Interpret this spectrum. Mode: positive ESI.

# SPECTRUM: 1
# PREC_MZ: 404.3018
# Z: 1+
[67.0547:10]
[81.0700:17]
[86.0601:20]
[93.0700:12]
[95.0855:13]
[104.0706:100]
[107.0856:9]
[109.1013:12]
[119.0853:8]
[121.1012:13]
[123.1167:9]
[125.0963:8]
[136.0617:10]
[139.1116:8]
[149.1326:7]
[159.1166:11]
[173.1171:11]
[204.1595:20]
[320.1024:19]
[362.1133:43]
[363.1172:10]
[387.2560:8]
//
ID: Best ion formula, uncertain: C21H42NO6+. A better scan would help confirm this. (p = 0.71). Eluted at 3.7 min.
Fragment ions: 204.1595 C10H22NO3+; 173.1171 C9H17O3+; 159.1166 C12H15+; 149.1326 C11H17+; 139.1116 C9H15O+; 125.0963 C8H13O+; 123.1167 C9H15+; 119.0853 C9H11+; 109.1013 C8H13+; 107.0856 C8H11+; 104.0706 C4H10NO2+; 95.0855 C7H11+; 93.0700 C7H9+; 86.0601 C4H8NO+; 81.0700 C6H9+; 67.0547 C5H7+

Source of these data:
Sample origin: Mus musculus
Mass spectrometer: Q Exactive
Preparation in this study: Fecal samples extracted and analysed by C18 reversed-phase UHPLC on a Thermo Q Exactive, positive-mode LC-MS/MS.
This injection: treatment: sleep disruption; medium: regular chow diet; time: before sleep disruption; method: C18 RP UHPLC, Q Exactive, positive mode; strain: C57BL/6N; material: feces; latitude and longitude as deposited: 42.06 N, 87.67 W
Study: ONR MouseStudy
Keywords: Sleep Disruption
